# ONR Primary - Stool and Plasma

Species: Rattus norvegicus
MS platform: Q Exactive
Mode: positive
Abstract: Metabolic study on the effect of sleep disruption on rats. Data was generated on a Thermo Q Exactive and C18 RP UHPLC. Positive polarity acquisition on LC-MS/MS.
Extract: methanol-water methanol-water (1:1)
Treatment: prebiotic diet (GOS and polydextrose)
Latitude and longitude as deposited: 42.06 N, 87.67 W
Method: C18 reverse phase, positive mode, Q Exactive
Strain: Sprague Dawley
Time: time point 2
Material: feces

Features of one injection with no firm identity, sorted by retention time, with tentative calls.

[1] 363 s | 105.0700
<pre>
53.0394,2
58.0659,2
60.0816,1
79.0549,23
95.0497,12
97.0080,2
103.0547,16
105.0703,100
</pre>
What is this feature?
The ion is C8H9+.

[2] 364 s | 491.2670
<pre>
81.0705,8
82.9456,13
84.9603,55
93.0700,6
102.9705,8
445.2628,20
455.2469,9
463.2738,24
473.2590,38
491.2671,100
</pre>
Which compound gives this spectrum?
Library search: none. No formula scored well. Mass differences fit H2O to 473.2590, CO to 463.2738, 2 H2O to 455.2469, CH2O2 to 445.2628. By mass alone: 93.0700 C7H9+, 81.0705 C6H9+.

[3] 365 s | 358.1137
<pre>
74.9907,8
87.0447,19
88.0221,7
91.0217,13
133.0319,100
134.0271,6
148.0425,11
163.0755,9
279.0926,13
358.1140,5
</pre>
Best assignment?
Tentative composition C16H24NO4S2+. Confidence 0.54.
Peaks: 358.1140 C16H24NO4S2+ (precursor) | 279.0926 C14H17NO3S+• | 163.0755 C10H11O2+ | 148.0425 C5H10NO2S+ | 134.0271 C4H8NO2S+ | 133.0319 C5H9O2S+ | 91.0217 C3H7OS+ | 88.0221 C3H6NS+ | 87.0447 C4H7O2+ | 74.9907 C2H3OS+

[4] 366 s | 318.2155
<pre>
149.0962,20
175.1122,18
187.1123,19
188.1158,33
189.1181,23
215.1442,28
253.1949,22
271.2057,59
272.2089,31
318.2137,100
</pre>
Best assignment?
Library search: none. No formula scored well. By mass alone: 149.0962 C10H13O+.

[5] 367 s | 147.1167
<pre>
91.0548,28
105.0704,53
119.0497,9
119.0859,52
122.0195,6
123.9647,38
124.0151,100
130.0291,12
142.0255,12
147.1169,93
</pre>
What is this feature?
Tentative composition C11H15+.

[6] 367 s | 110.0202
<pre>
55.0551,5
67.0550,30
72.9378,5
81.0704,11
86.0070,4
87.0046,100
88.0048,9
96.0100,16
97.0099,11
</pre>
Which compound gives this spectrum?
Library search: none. No formula scored well.

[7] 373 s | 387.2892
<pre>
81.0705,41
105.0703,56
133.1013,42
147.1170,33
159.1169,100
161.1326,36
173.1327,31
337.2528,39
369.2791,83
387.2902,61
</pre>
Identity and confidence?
Likely COC(=O)CCC(C)C1CCC2C3C(O)C(O)C4CC(O)CCC4(C)C3CCC12C or a close isomer (C25H42O5, [M+H-2H2O]+). Class: Steroids and steroid derivatives. Confidence 0.83.
Peaks: 387.2902 C25H39O3+ (precursor) | 369.2791 C25H37O2+ | 337.2528 C24H33O+ | 173.1327 C13H17+ | 161.1326 C12H17+ | 159.1169 C12H15+ | 147.1170 C11H15+ | 133.1013 C10H13+ | 105.0703 C8H9+ | 81.0705 C6H9+
Possible structures (probability): COC(=O)CCC(C)C1CCC2C3C(O)C(O)C4CC(O)CCC4(C)C3CCC12C as [M+H-2H2O]+ 0.11 | COC(=O)CCC(C)C1CCC2C3C(O)CC4(O)CC(O)CCC4(C)C3CCC12C as [M+H-2H2O]+ 0.08 | COC(=O)CCC(C)C1CCC2C3CC(=O)C4CC(O)CCC4(C)C3CCC12C as [M+H-H2O]+ 0.04 | not listed 0.77

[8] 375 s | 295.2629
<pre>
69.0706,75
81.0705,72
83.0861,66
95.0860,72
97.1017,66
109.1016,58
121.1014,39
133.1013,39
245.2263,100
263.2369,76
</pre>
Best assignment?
Tentatively the lipid FA 18:1;O methyl ester (C19H36O3, [M+H-H2O]+). Confidence 0.66.
Peaks: 263.2369 C18H31O+ | 245.2263 C18H29+ | 133.1013 C10H13+ | 121.1014 C9H13+ | 109.1016 C8H13+ | 97.1017 C7H13+ | 95.0860 C7H11+ | 83.0861 C6H11+ | 81.0705 C6H9+ | 69.0706 C5H9+

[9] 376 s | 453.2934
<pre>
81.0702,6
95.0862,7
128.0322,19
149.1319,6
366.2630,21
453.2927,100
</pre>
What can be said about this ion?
Ion C22H42N2NaO6+, likely [M+Na]+ of C22H42N2O6; structure open. Confidence 0.90.
Peaks: 453.2927 C22H42N2NaO6+ (precursor) | 366.2630 C19H37NNaO4+ | 128.0322 C3H7NNaO3+ | 95.0862 C7H11+ | 81.0702 C6H9+
Possible structures for C22H42N2O6 [M+Na]+ (probability): N-3-hydroxy-13-methyl-hexadecanoyl glycyl-serine, CC(C)CCCCCCCCCCCC(O)CC(=O)NCC(=O)NC(CO)C(=O)O 0.12 | CCCCCCCCCCCCCCCC(=O)NC(CO)C(=O)NC(CO)C(=O)O (in silico) 0.05 | CCCC(C)CCCCCCCCCC(O)CC(=O)NCC(=O)NC(CO)C(=O)O 0.03 | not listed 0.80

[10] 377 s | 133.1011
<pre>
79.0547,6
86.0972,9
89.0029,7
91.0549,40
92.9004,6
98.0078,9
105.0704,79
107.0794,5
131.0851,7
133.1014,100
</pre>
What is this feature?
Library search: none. No formula scored well. Mass differences fit C2H4 to 105.0704, C3H6 to 91.0549. By mass alone: 105.0704 C8H9+, 91.0549 C7H7+, 79.0547 C6H7+. Commonly read as 91.0549 (benzyl or tropylium), though other structures fit.

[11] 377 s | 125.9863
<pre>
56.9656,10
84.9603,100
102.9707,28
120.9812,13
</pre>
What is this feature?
Probably not a sample metabolite as such: calcium adduct ion, CaC3H4NO2+. Confidence 0.65.

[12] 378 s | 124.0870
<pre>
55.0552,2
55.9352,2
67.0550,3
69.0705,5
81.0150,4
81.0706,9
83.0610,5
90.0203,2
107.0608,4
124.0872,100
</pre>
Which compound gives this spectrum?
The ion is C6H10N3+. May be an in-source fragment.

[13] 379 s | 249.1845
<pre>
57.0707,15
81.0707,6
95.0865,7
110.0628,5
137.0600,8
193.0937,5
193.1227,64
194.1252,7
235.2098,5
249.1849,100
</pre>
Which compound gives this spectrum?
Likely 3',5'-Bis(tert-butyl)-4'-hydroxyacetophenone, CC(=O)c1cc(C(C)(C)C)c(O)c(C(C)(C)C)c1 (C16H24O2, [M+H]+). Confidence 0.72.
Peaks: 249.1849 C16H25O2+ (precursor) | 193.1227 C12H17O2+ (piece *c1cc(C(C)=O)cc(C(C)(C)C)c1O) | 137.0600 C8H9O2+ | 95.0865 C7H11+ | 81.0707 C6H9+ | 57.0707 C4H9+ (piece *C(C)(C)C)
Possible structures for C16H24O2 [M+H]+ (probability): 3',5'-Bis(tert-butyl)-4'-hydroxyacetophenone, CC(=O)c1cc(C(C)(C)C)c(O)c(C(C)(C)C)c1 0.72 | 1-(3,5-ditert-butyl-2-hydroxyphenyl)ethanone, CC(=O)c1cc(C(C)(C)C)cc(C(C)(C)C)c1O 0.03 | 7-tert-butyl-2,2,8-trimethyl-3,4-dihydrochromen-6-ol, Cc1c2c(cc(O)c1C(C)(C)C)CCC(C)(C)O2 0.03 | not listed 0.22

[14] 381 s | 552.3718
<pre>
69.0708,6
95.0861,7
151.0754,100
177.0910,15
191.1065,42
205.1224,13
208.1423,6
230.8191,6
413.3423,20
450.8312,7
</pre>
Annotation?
Tentative composition C25H55NNaO10+. Another ion of the same compound would help confirm this. Confidence 0.74.
Peaks: 205.1224 C13H17O2+ | 191.1065 C12H15O2+ | 177.0910 C11H13O2+ | 151.0754 C9H11O2+ | 95.0861 C7H11+ | 69.0708 C5H9+

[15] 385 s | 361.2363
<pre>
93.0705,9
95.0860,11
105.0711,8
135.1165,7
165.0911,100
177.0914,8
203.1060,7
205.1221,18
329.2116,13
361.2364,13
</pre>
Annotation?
Ion C22H33O4+, likely [M+H]+ of C22H32O4; structure open. Class: Benzopyrans. Confidence 0.89.
Peaks: 361.2364 C22H33O4+ (precursor) | 329.2116 C21H29O3+ | 205.1221 C13H17O2+ | 177.0914 C11H13O2+ | 165.0911 C10H13O2+ | 135.1165 C10H15+ | 105.0711 C8H9+ | 95.0860 C7H11+ | 93.0705 C7H9+
Possible structures for C22H32O4 [M+H]+ (probability): COC(=O)CCC(C)=CCCC1(C)CCc2c(C)c(O)c(C)c(C)c2O1 (in silico) 0.19 | not listed 0.81
